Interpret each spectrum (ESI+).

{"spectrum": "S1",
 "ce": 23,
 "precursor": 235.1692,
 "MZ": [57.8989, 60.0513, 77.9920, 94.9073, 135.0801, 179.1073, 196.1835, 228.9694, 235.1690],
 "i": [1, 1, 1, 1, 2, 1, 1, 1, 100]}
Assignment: Ion formula probably C15H23O2+. Observed at 6.4 min.

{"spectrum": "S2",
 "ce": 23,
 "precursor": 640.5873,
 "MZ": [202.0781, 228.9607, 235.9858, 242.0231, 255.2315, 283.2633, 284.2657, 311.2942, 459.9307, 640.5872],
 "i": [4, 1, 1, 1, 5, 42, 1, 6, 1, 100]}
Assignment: Ion formula probably C39H78NO5+. Observed at 6.5 min.
Peak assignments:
255.2315 C16H31O2+
283.2633 C18H35O2+
311.2942 C20H39O2+
640.5872 C39H78NO5+ precursor

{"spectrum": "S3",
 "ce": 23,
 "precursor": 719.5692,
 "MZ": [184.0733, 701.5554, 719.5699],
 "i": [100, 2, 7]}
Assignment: Probably SM 34:1;O3, C39H79N2O7P, as [M+H]+. Observed at 6.6 min.
Peak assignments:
184.0733 C5H15NO4P+
719.5699 C39H80N2O7P+ precursor

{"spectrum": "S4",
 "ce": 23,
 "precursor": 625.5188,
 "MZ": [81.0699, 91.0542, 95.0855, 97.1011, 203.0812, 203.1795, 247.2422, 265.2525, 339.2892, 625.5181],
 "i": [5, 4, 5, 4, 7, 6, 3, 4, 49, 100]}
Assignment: Ion C41H69O4+, likely [M+H-H2O]+ of C41H70O5; structure open. Observed at 6.4 min.
Peak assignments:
81.0699 C6H9+
91.0542 C7H7+
95.0855 C7H11+
97.1011 C7H13+
203.1795 C15H23+
247.2422 C18H31+
265.2525 C18H33O+
339.2892 C21H39O3+
625.5181 C41H69O4+ precursor

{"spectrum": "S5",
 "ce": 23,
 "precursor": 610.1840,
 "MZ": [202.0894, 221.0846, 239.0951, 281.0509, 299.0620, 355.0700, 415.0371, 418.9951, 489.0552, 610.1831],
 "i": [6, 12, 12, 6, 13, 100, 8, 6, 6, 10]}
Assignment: Reads as siloxane background ion. Observed at 6.3 min.

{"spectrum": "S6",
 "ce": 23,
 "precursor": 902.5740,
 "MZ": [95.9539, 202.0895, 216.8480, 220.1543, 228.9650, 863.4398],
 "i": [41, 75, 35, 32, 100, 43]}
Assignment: Ion formula probably C47H85NO13P+. This scan alone may not settle the call. Some main peaks are unassigned, so the spectrum may be mixed. Observed at 6.4 min.

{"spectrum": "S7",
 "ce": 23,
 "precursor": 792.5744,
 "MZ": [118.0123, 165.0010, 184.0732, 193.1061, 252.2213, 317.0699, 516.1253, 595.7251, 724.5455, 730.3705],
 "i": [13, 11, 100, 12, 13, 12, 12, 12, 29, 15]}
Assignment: A weak lead: PS 36:0, C42H82NO10P, [M+H]+. Observed at 6.5 min.

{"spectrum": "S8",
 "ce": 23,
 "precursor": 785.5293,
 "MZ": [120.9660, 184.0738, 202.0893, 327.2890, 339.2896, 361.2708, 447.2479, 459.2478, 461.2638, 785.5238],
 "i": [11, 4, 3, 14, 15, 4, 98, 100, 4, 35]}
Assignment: Ion formula probably C41H79NaO10P+. Observed at 6.6 min.
Peak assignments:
327.2890 C20H39O3+
339.2896 C21H39O3+
361.2708 C21H38NaO3+
447.2479 C20H41NaO7P+
459.2478 C21H41NaO7P+
785.5238 C41H79NaO10P+ precursor

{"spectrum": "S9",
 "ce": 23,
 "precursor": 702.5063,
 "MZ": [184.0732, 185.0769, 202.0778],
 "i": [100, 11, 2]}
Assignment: Probably PC 30:2, C38H72NO8P, as [M+H]+. The spectrum may be mixed. Observed at 6.5 min.
Peak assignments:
184.0732 C5H15NO4P+

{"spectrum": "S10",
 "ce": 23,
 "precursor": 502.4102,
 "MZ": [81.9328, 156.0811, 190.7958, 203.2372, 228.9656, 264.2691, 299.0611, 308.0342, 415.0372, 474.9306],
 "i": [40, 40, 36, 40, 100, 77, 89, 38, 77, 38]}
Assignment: Composition C28H56NO6+; not identified further. This scan alone may not settle the call. Some main peaks are unassigned, so the spectrum may be mixed. Observed at 6.3 min.

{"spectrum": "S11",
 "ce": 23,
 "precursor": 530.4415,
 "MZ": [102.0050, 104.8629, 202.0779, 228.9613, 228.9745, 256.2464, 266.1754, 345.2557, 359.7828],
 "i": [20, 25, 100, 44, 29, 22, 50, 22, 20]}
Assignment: Composition C30H60NO6+; not identified further. This scan alone may not settle the call. Some main peaks are unassigned, so the spectrum may be mixed. Observed at 6.2 min.

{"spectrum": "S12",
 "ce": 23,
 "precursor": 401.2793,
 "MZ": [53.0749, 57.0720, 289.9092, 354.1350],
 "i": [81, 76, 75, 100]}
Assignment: Ion formula probably C24H37N2O3+. Observed at 6.6 min.

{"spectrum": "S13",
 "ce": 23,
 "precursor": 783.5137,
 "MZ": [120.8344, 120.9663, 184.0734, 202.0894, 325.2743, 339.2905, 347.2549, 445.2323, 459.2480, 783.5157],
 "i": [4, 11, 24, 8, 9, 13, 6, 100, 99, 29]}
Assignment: Ion formula probably C41H77NaO10P+. Observed at 6.3 min.
Peak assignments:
184.0734 C9H12O4+•
325.2743 C20H37O3+
347.2549 C20H36NaO3+
445.2323 C20H39NaO7P+
459.2480 C21H41NaO7P+
783.5157 C41H77NaO10P+ precursor

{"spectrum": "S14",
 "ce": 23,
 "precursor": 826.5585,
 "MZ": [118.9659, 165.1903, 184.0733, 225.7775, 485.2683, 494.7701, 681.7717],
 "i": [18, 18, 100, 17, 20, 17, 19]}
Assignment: Ion formula probably C45H81NO10P+. Observed at 6.3 min.

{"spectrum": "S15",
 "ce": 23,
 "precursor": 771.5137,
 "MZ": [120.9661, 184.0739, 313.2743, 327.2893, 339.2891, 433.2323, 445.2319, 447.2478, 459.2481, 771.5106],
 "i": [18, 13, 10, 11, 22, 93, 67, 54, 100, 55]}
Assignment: Ion formula probably C40H77NaO10P+. Observed at 6.4 min.
Peak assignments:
313.2743 C19H37O3+
327.2893 C20H39O3+
339.2891 C21H39O3+
433.2323 C19H39NaO7P+
445.2319 C20H39NaO7P+
447.2478 C20H41NaO7P+
459.2481 C21H41NaO7P+
771.5106 C40H77NaO10P+ precursor

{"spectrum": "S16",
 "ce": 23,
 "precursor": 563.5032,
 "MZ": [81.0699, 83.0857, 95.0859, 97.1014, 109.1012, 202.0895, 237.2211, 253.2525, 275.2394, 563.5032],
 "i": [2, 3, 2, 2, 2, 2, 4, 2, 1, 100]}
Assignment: Ion formula probably C36H67O4+. The spectrum may be mixed. Observed at 6.4 min.
Peak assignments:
81.0699 C6H9+
83.0857 C6H11+
95.0859 C7H11+
97.1014 C7H13+
109.1012 C8H13+
237.2211 C16H29O+
253.2525 C17H33O+
563.5032 C36H67O4+ precursor

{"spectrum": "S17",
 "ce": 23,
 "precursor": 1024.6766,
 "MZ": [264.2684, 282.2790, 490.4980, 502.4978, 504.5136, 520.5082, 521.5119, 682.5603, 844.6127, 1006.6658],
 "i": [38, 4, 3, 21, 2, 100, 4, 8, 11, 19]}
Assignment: Composition C52H98NO18+; not identified further. Some main peaks are unassigned, so the spectrum may be mixed. Observed at 6.3 min.

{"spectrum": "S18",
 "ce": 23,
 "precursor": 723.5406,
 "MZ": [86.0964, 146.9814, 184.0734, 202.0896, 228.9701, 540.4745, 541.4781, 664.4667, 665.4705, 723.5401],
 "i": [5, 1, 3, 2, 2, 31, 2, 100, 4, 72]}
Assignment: A weak lead: SM 34:2;O2, C39H77N2O6P, [M+Na]+. Observed at 6.5 min.
Peak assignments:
86.0964 C5H12N+
540.4745 C34H63NNaO2+
664.4667 C36H68NNaO6P+
723.5401 C39H77N2NaO6P+ precursor

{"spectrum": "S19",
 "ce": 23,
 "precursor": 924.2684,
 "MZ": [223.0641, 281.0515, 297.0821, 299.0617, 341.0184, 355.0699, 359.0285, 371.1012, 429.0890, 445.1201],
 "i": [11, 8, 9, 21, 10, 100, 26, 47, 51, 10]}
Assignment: Reads as siloxane background ion. Observed at 6.5 min.

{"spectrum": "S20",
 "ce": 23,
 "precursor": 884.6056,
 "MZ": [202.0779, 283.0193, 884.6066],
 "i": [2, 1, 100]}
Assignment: A weak lead: Hex2Cer 34:1;O2, C46H87NO13, [M+Na]+. Another ion of the same compound would help confirm this. Observed at 6.5 min.
Peak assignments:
202.0779 C16H10+•
884.6066 C46H87NNaO13+ precursor

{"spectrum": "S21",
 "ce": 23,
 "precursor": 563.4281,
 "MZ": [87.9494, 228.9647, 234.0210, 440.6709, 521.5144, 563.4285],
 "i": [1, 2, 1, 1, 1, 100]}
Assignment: Ion formula probably C32H60NaO6+. This scan alone may not settle the call. Observed at 6.4 min.

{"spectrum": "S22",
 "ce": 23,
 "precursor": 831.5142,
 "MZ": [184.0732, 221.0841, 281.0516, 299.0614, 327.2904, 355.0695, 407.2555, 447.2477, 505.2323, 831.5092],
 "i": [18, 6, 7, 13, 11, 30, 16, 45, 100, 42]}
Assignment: Ion formula probably C45H77NaO10P+. Observed at 6.3 min.
Peak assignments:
184.0732 C9H12O4+•
447.2477 C20H41NaO7P+
505.2323 C25H39NaO7P+
831.5092 C45H77NaO10P+ precursor

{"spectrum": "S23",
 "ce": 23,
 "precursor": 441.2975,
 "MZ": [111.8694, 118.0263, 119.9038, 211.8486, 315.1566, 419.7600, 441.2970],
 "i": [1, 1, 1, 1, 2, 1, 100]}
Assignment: Composition C26H42NaO4+; not identified further. Another ion of the same compound would help confirm this. Observed at 6.3 min.

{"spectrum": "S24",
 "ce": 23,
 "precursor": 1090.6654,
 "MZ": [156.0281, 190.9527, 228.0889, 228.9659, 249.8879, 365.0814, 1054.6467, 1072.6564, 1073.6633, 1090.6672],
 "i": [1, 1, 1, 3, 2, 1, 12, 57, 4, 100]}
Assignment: Ion C60H92N5O13+, likely [M+H]+ of C60H91N5O13; structure open. This scan alone may not settle the call. Observed at 6.4 min.
Peak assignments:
1054.6467 C60H88N5O11+
1072.6564 C60H90N5O12+
1090.6672 C60H92N5O13+ precursor
Chance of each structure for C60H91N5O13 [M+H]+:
Sanglifehrin A, CCC1CC(C)C2(NC1=O)OC(CC(O)C(C)CCC=CC=C(C)C1CC=CC=CC(O)C(C)C(O)C(CCC(C)=O)C(=O)NC(C(C)C)C(=O)NC(Cc3cccc(O)c3)C(=O)N3CCCC(N3)C(=O)O1)C(C)C(O)C2C: 17%
CCC1CC(C)C2(NC1=O)OC(CC(O)C(C)CCC=CC=C(C)C1CC=CC(O)CC(O)C(C)C(O)C(CCC(C)=O)C(=O)NC(C(C)C)C(=O)NC(Cc3cccc(O)c3)C(=O)N3CCCC(N3)C(=O)O1)C(C)C=C2C: 8%
CCC1CC(C)C2(NC1=O)OC(CC(O)C(C)CCC=CC(O)C(C)C1CC=CC=CC(O)C(C)C(O)C(CCC(C)=O)C(=O)NC(C(C)C)C(=O)NC(Cc3cccc(O)c3)C(=O)N3CCCC(N3)C(=O)O1)C(C)C=C2C: 6%
CCC1CC(C)C2(NC1=O)OC(CC(O)C(C)CCC(O)CC=C(C)C1CC=CC=CC(O)C(C)C(O)C(CCC(C)=O)C(=O)NC(C(C)C)C(=O)NC(Cc3cccc(O)c3)C(=O)N3CCCC(N3)C(=O)O1)C(C)C=C2C: 5%
CCC1CC(C)C2(NC1=O)OC(CC(O)C(C)CCC=CC=C(C)C1CC=CC=CC(O)C(C)C(O)C(CCC(C)=O)C(=O)NC(C(C)C)C(=O)NC(c3ccc(C)c(O)c3)C(=O)N3CCCC(N3)C(=O)O1)C(C)C(O)C2C: 5%
other: 59%

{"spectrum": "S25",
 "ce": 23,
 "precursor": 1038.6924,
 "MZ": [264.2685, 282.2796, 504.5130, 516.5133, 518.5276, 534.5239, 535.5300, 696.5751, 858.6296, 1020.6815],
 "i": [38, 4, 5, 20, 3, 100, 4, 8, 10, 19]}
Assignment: Composition C53H100NO18+; not identified further. Some main peaks are unassigned, so the spectrum may be mixed. Observed at 6.5 min.

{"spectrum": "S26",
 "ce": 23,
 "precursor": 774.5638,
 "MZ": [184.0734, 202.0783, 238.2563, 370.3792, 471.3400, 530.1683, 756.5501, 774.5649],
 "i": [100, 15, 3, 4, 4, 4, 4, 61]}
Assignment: Probably PC 34:2;O, C42H80NO9P, as [M+H]+. Observed at 6.3 min.
Peak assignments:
184.0734 C5H15NO4P+
774.5649 C42H81NO9P+ precursor

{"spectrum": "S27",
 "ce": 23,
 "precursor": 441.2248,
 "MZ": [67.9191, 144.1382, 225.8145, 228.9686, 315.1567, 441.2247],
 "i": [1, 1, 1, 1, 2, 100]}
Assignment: Ion formula probably C24H34NaO6+. This scan alone may not settle the call. The spectrum may be mixed. Observed at 6.3 min.

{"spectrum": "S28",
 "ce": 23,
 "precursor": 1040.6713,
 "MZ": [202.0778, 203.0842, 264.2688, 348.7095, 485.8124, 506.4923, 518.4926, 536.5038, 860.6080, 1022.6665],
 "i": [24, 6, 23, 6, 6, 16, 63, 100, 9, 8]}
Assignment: Ion C52H98NO19+, likely [M+H]+ of C52H97NO19; structure open. Observed at 6.3 min.
Peak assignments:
202.0778 C16H10+•
264.2688 C18H34N+
506.4923 C33H64NO2+
518.4926 C34H64NO2+
860.6080 C46H86NO13+

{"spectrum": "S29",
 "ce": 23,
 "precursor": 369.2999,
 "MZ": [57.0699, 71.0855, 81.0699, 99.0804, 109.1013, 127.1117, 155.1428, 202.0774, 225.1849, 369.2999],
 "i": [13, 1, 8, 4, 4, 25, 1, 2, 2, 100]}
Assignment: Ion formula probably C22H41O4+. Observed at 6.3 min.
Peak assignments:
57.0699 C4H9+
71.0855 C5H11+
81.0699 C6H9+
99.0804 C6H11O+
109.1013 C8H13+
127.1117 C8H15O+
155.1428 C10H19O+
225.1849 C14H25O2+
369.2999 C22H41O4+ precursor

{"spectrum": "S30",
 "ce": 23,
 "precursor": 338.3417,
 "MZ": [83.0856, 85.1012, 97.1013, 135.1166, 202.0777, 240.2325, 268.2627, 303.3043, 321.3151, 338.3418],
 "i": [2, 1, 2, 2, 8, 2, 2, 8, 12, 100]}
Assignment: A weak lead: FA 22:1 amide, C22H43NO, [M+H]+. Observed at 6.5 min.
Peak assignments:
83.0856 C6H11+
85.1012 C6H13+
97.1013 C7H13+
135.1166 C10H15+
240.2325 C15H30NO+
268.2627 C17H34NO+
303.3043 C22H39+
321.3151 C22H41O+
338.3418 C22H44NO+ precursor

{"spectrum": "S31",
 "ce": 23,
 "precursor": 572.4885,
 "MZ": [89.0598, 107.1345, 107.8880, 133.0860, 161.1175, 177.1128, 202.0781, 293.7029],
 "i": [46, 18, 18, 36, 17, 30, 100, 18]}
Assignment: Ion formula probably C33H66NO6+. This scan alone may not settle the call. Observed at 6.2 min.

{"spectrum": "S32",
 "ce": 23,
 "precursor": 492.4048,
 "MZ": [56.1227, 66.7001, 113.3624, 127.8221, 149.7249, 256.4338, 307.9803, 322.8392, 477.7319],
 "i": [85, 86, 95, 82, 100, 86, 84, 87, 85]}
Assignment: Ion formula probably C30H54NO4+. This scan alone may not settle the call. Some main peaks are unassigned, so the spectrum may be mixed. Observed at 6.3 min.

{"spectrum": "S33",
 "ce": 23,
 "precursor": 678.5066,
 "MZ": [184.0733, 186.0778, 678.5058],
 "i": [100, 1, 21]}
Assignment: Ion C36H73NO8P+, likely [M+H]+ of C36H72NO8P; structure open. Observed at 6.5 min.
Peak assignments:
184.0733 C5H15NO4P+
678.5058 C36H73NO8P+ precursor

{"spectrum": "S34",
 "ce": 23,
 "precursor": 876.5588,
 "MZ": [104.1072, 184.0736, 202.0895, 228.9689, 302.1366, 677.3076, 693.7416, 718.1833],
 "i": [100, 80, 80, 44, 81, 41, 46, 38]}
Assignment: Ion formula probably C45H83NO13P+. This scan alone may not settle the call. Observed at 6.4 min.
Peak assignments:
184.0736 C5H15NO4P+
302.1366 C10H25NO7P+

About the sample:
Organism or sample type: Homo sapiens
Acquired on: Thermo Orbitrap Exploris 240
Preparation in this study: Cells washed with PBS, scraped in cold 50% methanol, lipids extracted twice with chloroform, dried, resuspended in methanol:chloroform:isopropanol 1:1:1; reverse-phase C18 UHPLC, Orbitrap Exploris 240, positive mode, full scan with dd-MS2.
This injection: material: cultured fibroblast cells; strain: HFF-hTERT fibroblasts; time: 24 hours post infection; treatment: mock infection; infection status: Uninfected
Study: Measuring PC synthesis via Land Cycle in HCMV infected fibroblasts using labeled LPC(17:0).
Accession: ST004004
